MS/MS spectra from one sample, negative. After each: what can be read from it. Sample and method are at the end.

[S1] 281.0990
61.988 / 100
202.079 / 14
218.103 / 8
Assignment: Ion formula probably C9H17N2O8-. Confidence 0.84.

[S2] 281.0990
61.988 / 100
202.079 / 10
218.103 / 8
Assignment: Ion formula probably C9H17N2O8-. Confidence 0.84.

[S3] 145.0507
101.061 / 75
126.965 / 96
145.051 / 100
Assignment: Ion formula C6H9O4-; adduct and structure open. This scan alone may not settle the call.

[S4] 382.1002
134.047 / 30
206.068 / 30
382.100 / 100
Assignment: Likely formula C14H17N5O8 ([M-H]-, ion C14H16N5O8-). Confidence 0.92.
Fragment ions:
134.047 C5H4N5-
206.068 C8H8N5O2- loss of C6H8O6
382.100 C14H16N5O8- precursor
Candidates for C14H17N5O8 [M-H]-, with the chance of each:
13% S-N6-succinyladenosine, O=C(O)CC(Nc1ncnc2c1ncn2C1OC(CO)C(O)C1O)C(=O)O
5% CC(C(=O)O)(C(=O)O)C1(n2cnc3c(N)ncnc32)OC(CO)C(O)C1O
3% COC(=O)OC(O)C1CC(O)(OC(C)=O)C(n2cnc3c(N)ncnc32)O1
79% none of these

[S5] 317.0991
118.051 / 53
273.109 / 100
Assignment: Ion formula C12H17N2O8-; adduct and structure open. Confidence 0.96.
Fragment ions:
118.051 C4H8NO3- loss of C8H9NO5
273.109 C11H17N2O6- loss of CO2

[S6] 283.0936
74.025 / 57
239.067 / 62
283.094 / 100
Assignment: Likely formula C12H16N2O6 ([M-H]-, ion C12H15N2O6-). Confidence 0.88.
Fragment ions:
74.025 C2H4NO2-
239.067 C10H11N2O5- loss of C2H4O
283.094 C12H15N2O6- precursor

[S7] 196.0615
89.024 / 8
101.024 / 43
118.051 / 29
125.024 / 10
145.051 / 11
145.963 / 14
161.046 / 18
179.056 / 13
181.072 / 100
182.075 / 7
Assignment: Ion formula C9H10NO4-; adduct and structure open. This scan alone may not settle the call. Some main peaks are unassigned, so the spectrum may be mixed.

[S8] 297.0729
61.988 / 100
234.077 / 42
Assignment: Ion formula probably C12H13N2O7-. Confidence 0.65.

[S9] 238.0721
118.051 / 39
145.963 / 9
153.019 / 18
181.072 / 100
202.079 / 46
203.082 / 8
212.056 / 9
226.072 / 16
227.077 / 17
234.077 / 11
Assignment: Ion formula probably C11H12NO5-. Some main peaks are unassigned, so the spectrum may be mixed.

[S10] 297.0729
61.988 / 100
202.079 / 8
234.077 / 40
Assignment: Ion formula probably C12H13N2O7-. Confidence 0.65.

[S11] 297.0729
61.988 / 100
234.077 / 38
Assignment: Ion formula probably C12H13N2O7-. Confidence 0.65.

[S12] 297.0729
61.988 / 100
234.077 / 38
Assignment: Ion formula probably C12H13N2O7-. Confidence 0.65.

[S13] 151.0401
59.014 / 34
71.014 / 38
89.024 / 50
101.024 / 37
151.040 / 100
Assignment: Ion formula probably C8H7O3-. Confidence 0.77.
Fragment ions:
59.014 C2H3O2- loss of C6H4O
71.014 C3H3O2- loss of C5H4O
101.024 C4H5O3- loss of C4H2
151.040 C8H7O3- precursor

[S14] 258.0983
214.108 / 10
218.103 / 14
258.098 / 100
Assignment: Ion formula C11H16NO6-; adduct and structure open. This scan alone may not settle the call. Confidence 0.98.
Fragment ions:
214.108 C10H16NO4- loss of CO2
258.098 C11H16NO6- precursor

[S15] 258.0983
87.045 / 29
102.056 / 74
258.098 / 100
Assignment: Ion formula C11H16NO6-; adduct and structure open. Confidence 0.98.
Fragment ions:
87.045 C4H7O2- loss of C7H9NO4
102.056 C4H8NO2- loss of C7H8O4
258.098 C11H16NO6- precursor

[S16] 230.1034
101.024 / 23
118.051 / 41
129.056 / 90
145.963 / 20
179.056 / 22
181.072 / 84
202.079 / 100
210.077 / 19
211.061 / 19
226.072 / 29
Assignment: Small ions: 129.056 C6H9O3-, 118.051 C4H8NO3-, 101.024 C4H5O3-.

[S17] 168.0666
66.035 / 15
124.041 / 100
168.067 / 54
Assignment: Ion formula C8H10NO3-; adduct and structure open. Confidence 1.00.
Fragment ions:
66.035 C4H4N- loss of C4H6O3
124.041 C6H6NO2- loss of C2H4O
168.067 C8H10NO3- precursor

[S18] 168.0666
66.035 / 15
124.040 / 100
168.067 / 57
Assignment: Ion formula C8H10NO3-; adduct and structure open. Confidence 1.00.
Fragment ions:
66.035 C4H4N- loss of C4H6O3
124.040 C6H6NO2- loss of C2H4O
168.067 C8H10NO3- precursor

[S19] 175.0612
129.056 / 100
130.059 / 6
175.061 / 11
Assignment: Ion formula C7H11O5-; adduct and structure open. This scan alone may not settle the call. Confidence 0.96.
Fragment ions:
129.056 C6H9O3- loss of CH2O2
175.061 C7H11O5- precursor

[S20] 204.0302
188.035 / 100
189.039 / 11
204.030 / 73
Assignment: Ion formula C10H6NO4-; adduct and structure open. This scan alone may not settle the call.

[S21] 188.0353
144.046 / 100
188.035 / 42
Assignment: Likely formula C10H7NO3 ([M-H]-, ion C10H6NO3-). Confidence 0.98.
Fragment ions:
144.046 C9H6NO- loss of CO2
188.035 C10H6NO3- precursor
Candidates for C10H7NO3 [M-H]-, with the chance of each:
16% Kynurenic acid, O=C(O)c1cc(=O)c2ccccc2[nH]1
5% 4-oxo-1H-quinoline-3-carboxylic acid, O=C(O)c1cnc2ccccc2c1O
79% none of these

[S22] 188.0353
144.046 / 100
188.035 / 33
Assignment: Likely formula C10H7NO3 ([M-H]-, ion C10H6NO3-). Confidence 0.98.
Fragment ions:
144.046 C9H6NO- loss of CO2
188.035 C10H6NO3- precursor
Candidates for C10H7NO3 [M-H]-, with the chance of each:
16% Kynurenic acid, O=C(O)c1cc(=O)c2ccccc2[nH]1
5% 4-oxo-1H-quinoline-3-carboxylic acid, O=C(O)c1cnc2ccccc2c1O
79% none of these

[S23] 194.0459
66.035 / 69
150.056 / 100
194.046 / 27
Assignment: Likely formula C9H9NO4 ([M-H]-, ion C9H8NO4-). Confidence 0.98.
Fragment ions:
66.035 C4H4N- loss of C5H4O4
150.056 C8H8NO2- loss of CO2
194.046 C9H8NO4- precursor
Candidates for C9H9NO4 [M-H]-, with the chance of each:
8% N-Acetyl Mesalazine, CC(=O)Nc1ccc(O)c(C(=O)O)c1
6% NC(C(=O)O)c1ccc(C(=O)O)cc1
5% O=C(O)CNc1ccccc1C(=O)O
4% 4,5-dioxo-5-(1H-pyrrol-2-yl)pentanoic acid, O=C(O)CCC(=O)C(=O)c1ccc[nH]1
77% none of these

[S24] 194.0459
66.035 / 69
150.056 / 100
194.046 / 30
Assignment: Likely formula C9H9NO4 ([M-H]-, ion C9H8NO4-). Confidence 0.98.
Fragment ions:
66.035 C4H4N- loss of C5H4O4
150.056 C8H8NO2- loss of CO2
194.046 C9H8NO4- precursor
Candidates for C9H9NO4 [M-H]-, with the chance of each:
8% N-Acetyl Mesalazine, CC(=O)Nc1ccc(O)c(C(=O)O)c1
6% NC(C(=O)O)c1ccc(C(=O)O)cc1
5% O=C(O)CNc1ccccc1C(=O)O
4% 4,5-dioxo-5-(1H-pyrrol-2-yl)pentanoic acid, O=C(O)CCC(=O)C(=O)c1ccc[nH]1
77% none of these

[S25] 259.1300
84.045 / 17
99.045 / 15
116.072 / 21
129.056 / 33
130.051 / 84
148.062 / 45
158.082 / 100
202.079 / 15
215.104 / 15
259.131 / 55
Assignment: Ion formula probably C11H19N2O5-. Class: Carboxylic acids and derivatives. Confidence 0.87.
Fragment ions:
84.045 C4H6NO- loss of C7H13NO4
99.045 C5H7O2- loss of C6H12N2O3
116.072 C5H10NO2- loss of C6H9NO3
129.056 C6H9O3- loss of C5H10N2O2
130.051 C5H8NO3- loss of C6H11NO2
148.062 C5H10NO4- loss of C6H9NO
158.082 C7H12NO3- loss of C4H7NO2
215.104 C9H15N2O4- loss of C2H4O
259.131 C11H19N2O5- precursor

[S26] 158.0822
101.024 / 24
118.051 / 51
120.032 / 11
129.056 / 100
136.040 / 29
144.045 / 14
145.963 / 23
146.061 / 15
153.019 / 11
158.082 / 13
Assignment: Likely formula C7H13NO3 ([M-H]-, ion C7H12NO3-). Confidence 0.86.
Fragment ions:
101.024 C4H5O3- loss of C3H7N
118.051 C4H8NO3- loss of C3H4
129.056 C6H9O3- loss of CH3N
158.082 C7H12NO3- precursor

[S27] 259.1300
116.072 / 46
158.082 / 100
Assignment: Likely formula C11H20N2O5 ([M-H]-, ion C11H19N2O5-). This scan alone may not settle the call. Confidence 0.81.
Fragment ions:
116.072 C5H10NO2- loss of C6H9NO3
158.082 C7H12NO3- loss of C4H7NO2

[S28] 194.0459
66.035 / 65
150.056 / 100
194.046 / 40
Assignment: Likely formula C9H9NO4 ([M-H]-, ion C9H8NO4-). Confidence 0.98.
Fragment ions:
66.035 C4H4N- loss of C5H4O4
150.056 C8H8NO2- loss of CO2
194.046 C9H8NO4- precursor
Candidates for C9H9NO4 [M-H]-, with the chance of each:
8% N-Acetyl Mesalazine, CC(=O)Nc1ccc(O)c(C(=O)O)c1
6% NC(C(=O)O)c1ccc(C(=O)O)cc1
5% O=C(O)CNc1ccccc1C(=O)O
4% 4,5-dioxo-5-(1H-pyrrol-2-yl)pentanoic acid, O=C(O)CCC(=O)C(=O)c1ccc[nH]1
77% none of these

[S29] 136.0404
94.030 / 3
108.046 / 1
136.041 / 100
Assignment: Ion formula C7H6NO2-; adduct and structure open. May be an in-source fragment. Confidence 0.99.
Fragment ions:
94.030 C5H4NO- loss of C2H2O
108.046 C6H6NO- loss of CO
136.041 C7H6NO2- precursor

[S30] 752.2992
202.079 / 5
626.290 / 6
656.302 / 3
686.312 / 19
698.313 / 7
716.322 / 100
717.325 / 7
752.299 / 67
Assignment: Ion formula probably C28H47ClN9O13-. Confidence 0.53.
Fragment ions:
686.312 C27H44N9O12- loss of CH3ClO
698.313 C28H44N9O12- loss of H3ClO
716.322 C28H46N9O13- loss of HCl
752.299 C28H47ClN9O13- precursor
Candidates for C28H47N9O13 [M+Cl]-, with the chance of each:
14% CC(=O)N(O)CCCC1NC(=O)CNC(=O)CNC(=O)C(CO)NC(=O)C(CCCN(O)C(C)=O)NC(=O)C(CCCN(O)C(C)=O)NC1=O
6% CC(=O)N(O)CCCC1N=C(O)CN=C(O)CN=C(O)CN=C(O)C(CCCN(O)C(C)=O)N=C(O)C(CCCN(O)C(=O)CCO)N=C1O (in silico)
80% none of these

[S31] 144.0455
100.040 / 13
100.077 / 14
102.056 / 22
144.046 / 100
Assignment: Ion formula probably C9H6NO-.

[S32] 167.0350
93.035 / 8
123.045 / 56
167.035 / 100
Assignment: Likely formula C8H8O4 ([M-H]-, ion C8H7O4-). Class: Benzene and substituted derivatives. Confidence 0.98.
Fragment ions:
93.035 C6H5O- loss of C2H2O3
123.045 C7H7O2- loss of CO2
167.035 C8H7O4- precursor
Candidates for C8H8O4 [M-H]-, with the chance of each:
14% Norcantharidin, O=C1OC(=O)C2C3CCC(O3)C12
5% 4-hydroxymethylsalicylic acid, O=C(O)c1ccc(CO)cc1O
3% 2-hydroxy-5-(hydroxymethyl)benzoic acid, O=C(O)c1cc(CO)ccc1O
78% none of these

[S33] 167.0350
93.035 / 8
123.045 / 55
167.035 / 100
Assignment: Likely formula C8H8O4 ([M-H]-, ion C8H7O4-). Confidence 0.98.
Fragment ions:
93.035 C6H5O- loss of C2H2O3
123.045 C7H7O2- loss of CO2
167.035 C8H7O4- precursor
Candidates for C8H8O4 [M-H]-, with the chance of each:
14% Norcantharidin, O=C1OC(=O)C2C3CCC(O3)C12
5% 4-hydroxymethylsalicylic acid, O=C(O)c1ccc(CO)cc1O
3% 2-hydroxy-5-(hydroxymethyl)benzoic acid, O=C(O)c1cc(CO)ccc1O
78% none of these

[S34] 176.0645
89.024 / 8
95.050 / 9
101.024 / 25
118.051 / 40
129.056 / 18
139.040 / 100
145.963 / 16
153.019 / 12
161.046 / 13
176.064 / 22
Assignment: Tentatively 2-Isopropylmalic acid, CC(C)C(O)(CC(=O)O)C(=O)O (C7H12O5, [M-H]-). Class: Fatty Acyls. The selected precursor is its M+1 isotope peak. Confidence 0.70.
